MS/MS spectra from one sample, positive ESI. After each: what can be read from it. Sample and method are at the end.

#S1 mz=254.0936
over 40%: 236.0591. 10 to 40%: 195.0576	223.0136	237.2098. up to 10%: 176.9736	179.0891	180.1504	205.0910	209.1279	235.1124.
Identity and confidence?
Ion formula C13H17ClNO2+; adduct and structure open. Likely class: Benzene and substituted derivatives. A better scan would help confirm this. Estimated probability 0.98. Retention time: 249 s.
Annotated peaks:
195.0576: C11H12ClO+ (loss of C2H5NO)
236.0591: C13H13ClO2+•

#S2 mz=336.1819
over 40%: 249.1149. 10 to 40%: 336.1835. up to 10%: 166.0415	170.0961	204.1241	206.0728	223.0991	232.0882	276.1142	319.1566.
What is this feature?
C18H27ClN3O+; most likely C18H26ClN3O as [M+H]+. No structure assigned. Estimated probability 0.86. Retention time: 263 s.
Annotated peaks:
166.0415: C9H9ClN+
206.0728: C12H13ClN+
223.0991: C12H16ClN2+
249.1149: C14H18ClN2+ (loss of C4H9NO)
336.1835: C18H27ClN3O+ (precursor)

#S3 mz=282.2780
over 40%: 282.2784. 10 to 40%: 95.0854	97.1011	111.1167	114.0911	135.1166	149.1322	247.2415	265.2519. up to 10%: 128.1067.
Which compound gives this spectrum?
A weak lead: FA 18:1 amide, C18H35NO, [M+H]+. Estimated probability 0.50. Retention time: 276 s.
Annotated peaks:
95.0854: C7H11+
97.1011: C7H13+
111.1167: C8H15+
114.0911: C6H12NO+
128.1067: C7H14NO+
135.1166: C10H15+
149.1322: C11H17+
247.2415: C18H31+ (loss of H2O + NH3)
265.2519: C18H33O+ (loss of NH3)
282.2784: C18H36NO+ (precursor)

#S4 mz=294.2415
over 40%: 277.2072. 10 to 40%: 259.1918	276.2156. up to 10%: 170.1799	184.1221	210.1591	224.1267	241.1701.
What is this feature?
Ion formula C18H32NO2+; adduct and structure open. A better scan would help confirm this. Much of the strong signal is not assigned to this ion. Retention time: 281 s.

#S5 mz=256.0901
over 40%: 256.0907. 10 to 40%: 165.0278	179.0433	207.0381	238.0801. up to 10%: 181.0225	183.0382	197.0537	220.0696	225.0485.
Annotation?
Precursor loses H2O to 238.0801, CH5N to 225.0485, 2 H2O to 220.0696, C3H9NO2 to 165.0278. Retention time: 284 s.

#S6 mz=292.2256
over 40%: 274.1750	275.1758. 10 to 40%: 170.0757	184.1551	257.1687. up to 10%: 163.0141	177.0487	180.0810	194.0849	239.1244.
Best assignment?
Ion formula probably C18H30NO2+. Much of the strong signal is not assigned to this ion. Retention time: 293 s.

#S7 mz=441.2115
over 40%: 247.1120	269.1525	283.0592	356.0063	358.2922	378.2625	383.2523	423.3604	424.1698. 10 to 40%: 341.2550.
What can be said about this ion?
Ion formula probably C23H29N4O5+. Much of the strong signal is not assigned to this ion. Retention time: 295 s.

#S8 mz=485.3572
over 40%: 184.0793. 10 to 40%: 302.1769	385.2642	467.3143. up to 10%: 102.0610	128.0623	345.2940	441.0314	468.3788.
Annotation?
Ion formula C26H49N2O6+; adduct and structure open. A better scan would help confirm this. Much of the strong signal is not assigned to this ion. Retention time: 321 s.

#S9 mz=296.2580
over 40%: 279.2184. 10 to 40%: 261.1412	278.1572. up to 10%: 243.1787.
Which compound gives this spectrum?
Ion formula probably C18H34NO2+. Retention time: 323 s.

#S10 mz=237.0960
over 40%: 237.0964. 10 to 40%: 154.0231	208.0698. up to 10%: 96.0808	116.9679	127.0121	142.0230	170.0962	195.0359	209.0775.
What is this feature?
No annotation. Retention time: 327 s.

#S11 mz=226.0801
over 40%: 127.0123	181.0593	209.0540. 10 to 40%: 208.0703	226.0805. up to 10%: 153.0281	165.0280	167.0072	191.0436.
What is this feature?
Precursor loses NH3 to 209.0540, H2O to 208.0703, CH3NO to 181.0593. Retention time: 338 s.

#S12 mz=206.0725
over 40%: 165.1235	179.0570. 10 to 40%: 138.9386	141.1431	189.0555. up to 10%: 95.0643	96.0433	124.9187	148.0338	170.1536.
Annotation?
Ion formula C12H13ClN+; adduct and structure open. Another ion of the same compound would help confirm this. Much of the strong signal is not assigned to this ion. Retention time: 343 s.

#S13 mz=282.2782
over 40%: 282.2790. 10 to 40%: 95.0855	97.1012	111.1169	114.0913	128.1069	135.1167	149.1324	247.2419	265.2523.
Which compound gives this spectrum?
A weak lead: FA 18:1 amide, C18H35NO, [M+H]+. Estimated probability 0.50. Retention time: 343 s.
Annotated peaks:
95.0855: C7H11+
97.1012: C7H13+
111.1169: C8H15+
114.0913: C6H12NO+
128.1069: C7H14NO+
135.1167: C10H15+
149.1324: C11H17+
247.2419: C18H31+ (loss of H2O + NH3)
265.2523: C18H33O+ (loss of NH3)
282.2790: C18H36NO+ (precursor)

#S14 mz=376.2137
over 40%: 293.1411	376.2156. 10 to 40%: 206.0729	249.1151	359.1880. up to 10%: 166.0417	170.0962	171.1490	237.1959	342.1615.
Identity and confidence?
C21H31ClN3O+; most likely C21H30ClN3O as [M+H]+. No structure assigned. Estimated probability 0.78. Retention time: 346 s.
Annotated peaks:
166.0417: C9H9ClN+
170.0962: C12H12N+
171.1490: C9H19N2O+
206.0729: C12H13ClN+
237.1959: C14H25N2O+
249.1151: C14H18ClN2+
293.1411: C16H22ClN2O+ (loss of C5H9N)
359.1880: C21H28ClN2O+ (loss of NH3)
376.2156: C21H31ClN3O+ (precursor)

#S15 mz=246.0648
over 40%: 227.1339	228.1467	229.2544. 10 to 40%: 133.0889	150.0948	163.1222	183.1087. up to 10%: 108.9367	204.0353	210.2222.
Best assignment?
Unknown. Retention time: 350 s.

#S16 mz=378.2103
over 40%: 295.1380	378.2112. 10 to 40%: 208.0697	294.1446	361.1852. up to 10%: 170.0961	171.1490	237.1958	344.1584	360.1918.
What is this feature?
Precursor loses NH3 to 361.1852. Fragments with one fitting formula: 170.0961 C12H12N+. Retention time: 352 s.

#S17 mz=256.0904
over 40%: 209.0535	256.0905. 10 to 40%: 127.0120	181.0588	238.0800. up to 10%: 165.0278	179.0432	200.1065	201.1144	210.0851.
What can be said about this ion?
Precursor loses H2O to 238.0800, C2H5NO2 to 181.0588. Retention time: 372 s.

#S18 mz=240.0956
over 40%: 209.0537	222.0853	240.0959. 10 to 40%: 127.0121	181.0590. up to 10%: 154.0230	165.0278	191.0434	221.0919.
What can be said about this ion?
Ion formula probably C13H17ClNO+. The selected precursor is its M+2 isotope peak. Retention time: 378 s.

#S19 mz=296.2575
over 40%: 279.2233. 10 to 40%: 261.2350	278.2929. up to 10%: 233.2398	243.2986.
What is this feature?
Ion formula C18H34NO2+; adduct and structure open. A better scan would help confirm this. Much of the strong signal is not assigned to this ion. Retention time: 380 s.

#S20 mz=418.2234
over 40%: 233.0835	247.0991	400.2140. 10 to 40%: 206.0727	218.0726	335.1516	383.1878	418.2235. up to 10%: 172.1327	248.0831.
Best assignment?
C23H33ClN3O2+; most likely C23H32ClN3O2 as [M+H]+. No structure assigned. Estimated probability 0.73. Retention time: 391 s.
Annotated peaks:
172.1327: C9H18NO2+
206.0727: C12H13ClN+
218.0726: C13H13ClN+
233.0835: C13H14ClN2+
247.0991: C14H16ClN2+
248.0831: C14H15ClNO+
335.1516: C18H24ClN2O2+ (loss of C5H9N)
383.1878: C23H28ClN2O+ (loss of H2O + NH3)
400.2140: C23H31ClN3O+ (loss of H2O)
418.2235: C23H33ClN3O2+ (precursor)

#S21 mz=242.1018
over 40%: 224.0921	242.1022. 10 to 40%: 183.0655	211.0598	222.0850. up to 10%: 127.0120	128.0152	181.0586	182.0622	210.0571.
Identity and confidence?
Precursor loses H2O to 224.0921, CH5N to 211.0598. Ranked ion formulas (unconfirmed): C11H16NO5+ (score 0.91, explains 47%). If right, neutral C11H15NO5, [M+H]+. Under C11H16NO5+: assigned ions: 224.0921 C11H14NO4+, 211.0598 C10H11O5+, 183.0655 C9H11O4+. Retention time: 394 s.

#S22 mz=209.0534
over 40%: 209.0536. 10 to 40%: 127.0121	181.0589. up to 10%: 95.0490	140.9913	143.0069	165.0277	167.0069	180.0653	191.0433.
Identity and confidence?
Ion formula C12H12ClO+; adduct and structure open. The selected precursor is its M+2 isotope peak. Retention time: 403 s.

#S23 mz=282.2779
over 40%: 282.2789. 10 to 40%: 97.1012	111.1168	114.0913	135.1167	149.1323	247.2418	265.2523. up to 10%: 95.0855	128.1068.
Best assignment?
A weak lead: FA 18:1 amide, C18H35NO, [M+H]+. Estimated probability 0.53. Retention time: 407 s.
Annotated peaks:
95.0855: C7H11+
97.1012: C7H13+
111.1168: C8H15+
114.0913: C6H12NO+
128.1068: C7H14NO+
135.1167: C10H15+
149.1323: C11H17+
247.2418: C18H31+ (loss of H2O + NH3)
265.2523: C18H33O+ (loss of NH3)
282.2789: C18H36NO+ (precursor)

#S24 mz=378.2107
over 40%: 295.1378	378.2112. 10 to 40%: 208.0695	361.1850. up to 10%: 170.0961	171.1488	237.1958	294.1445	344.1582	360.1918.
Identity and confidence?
Precursor loses NH3 to 361.1850. Fragments with one fitting formula: 170.0961 C12H12N+. Retention time: 409 s.

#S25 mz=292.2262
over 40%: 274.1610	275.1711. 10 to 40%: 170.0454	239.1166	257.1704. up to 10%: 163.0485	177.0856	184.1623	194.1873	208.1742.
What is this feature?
Ion formula C18H30NO2+; adduct and structure open. A better scan would help confirm this. Much of the strong signal is not assigned to this ion. Retention time: 418 s.

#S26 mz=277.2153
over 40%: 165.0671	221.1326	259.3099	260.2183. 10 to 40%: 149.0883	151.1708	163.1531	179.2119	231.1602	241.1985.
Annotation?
Ion formula probably C18H29O2+. Much of the strong signal is not assigned to this ion. Retention time: 434 s.

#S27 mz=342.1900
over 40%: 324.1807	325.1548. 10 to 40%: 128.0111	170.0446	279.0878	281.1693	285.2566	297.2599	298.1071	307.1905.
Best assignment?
Ion formula probably C17H28NO6+. Retention time: 436 s.

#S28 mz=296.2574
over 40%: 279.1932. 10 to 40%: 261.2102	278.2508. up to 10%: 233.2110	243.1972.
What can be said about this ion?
Ion formula C18H34NO2+; adduct and structure open. Much of the strong signal is not assigned to this ion. Retention time: 440 s.

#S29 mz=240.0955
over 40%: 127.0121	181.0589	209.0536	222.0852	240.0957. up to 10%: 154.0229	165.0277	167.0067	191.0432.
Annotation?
Precursor loses H2O to 222.0852, CH5N to 209.0536. Retention time: 442 s.

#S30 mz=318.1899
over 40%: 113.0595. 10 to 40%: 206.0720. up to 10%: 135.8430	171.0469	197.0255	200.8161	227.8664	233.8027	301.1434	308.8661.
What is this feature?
Ion formula probably C15H28NO6+. Estimated probability 0.57. Retention time: 444 s.
Annotated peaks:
113.0595: C6H9O2+

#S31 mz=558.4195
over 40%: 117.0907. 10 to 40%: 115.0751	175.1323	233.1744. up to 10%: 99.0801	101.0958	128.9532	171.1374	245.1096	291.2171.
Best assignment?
[M+NH4]+ of C27H56O10; best candidate, uncertain: PPG (9), CC(O)COC(C)COC(C)COC(C)COC(C)COC(C)COC(C)COC(C)COC(C)CO. Likely class: Organooxygen compounds. Estimated probability 0.66. Retention time: 450 s.
Annotated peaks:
99.0801: C6H11O+
115.0751: C6H11O2+
117.0907: C6H13O2+
171.1374: C10H19O2+
175.1323: C9H19O3+
233.1744: C12H25O4+
Ranked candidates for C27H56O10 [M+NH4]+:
PPG (9), CC(O)COC(C)COC(C)COC(C)COC(C)COC(C)COC(C)COC(C)COC(C)CO, p=0.66
other, p=0.34

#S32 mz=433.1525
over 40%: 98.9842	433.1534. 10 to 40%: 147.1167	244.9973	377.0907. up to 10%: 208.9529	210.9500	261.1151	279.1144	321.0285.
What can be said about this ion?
Precursor loses C4H8 to 377.0907. Fragments with one fitting formula: 147.1167 C11H15+. Retention time: 463 s.

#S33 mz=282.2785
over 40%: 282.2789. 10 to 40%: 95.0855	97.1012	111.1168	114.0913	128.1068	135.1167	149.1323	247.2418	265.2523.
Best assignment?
A weak lead: FA 18:1 amide, C18H35NO, [M+H]+. Estimated probability 0.50. Retention time: 473 s.
Annotated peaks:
95.0855: C7H11+
97.1012: C7H13+
111.1168: C8H15+
114.0913: C6H12NO+
128.1068: C7H14NO+
135.1167: C10H15+
149.1323: C11H17+
247.2418: C18H31+ (loss of H2O + NH3)
265.2523: C18H33O+ (loss of NH3)
282.2789: C18H36NO+ (precursor)

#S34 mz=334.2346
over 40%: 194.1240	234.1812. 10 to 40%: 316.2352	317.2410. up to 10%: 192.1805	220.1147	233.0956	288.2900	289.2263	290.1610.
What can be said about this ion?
Ion formula C18H33NNaO3+; adduct and structure open. Another ion of the same compound would help confirm this. Retention time: 477 s.

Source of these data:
Species: Mus musculus
Instrument: LTQ Orbitrap Velos
Study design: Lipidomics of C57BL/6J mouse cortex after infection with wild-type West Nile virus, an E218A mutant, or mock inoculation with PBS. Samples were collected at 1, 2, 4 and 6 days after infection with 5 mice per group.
Run details: method: LC-MS/MS lipidomics, positive mode, C18 150 mm; time: 4 days; treatment: mock (PBS); extract: MPLEx chloroform/methanol, lipid phase; material: brain cortex; strain: C57BL/6J
Data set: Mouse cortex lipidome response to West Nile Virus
Keywords: omics, lipidomics, WNV
Accession: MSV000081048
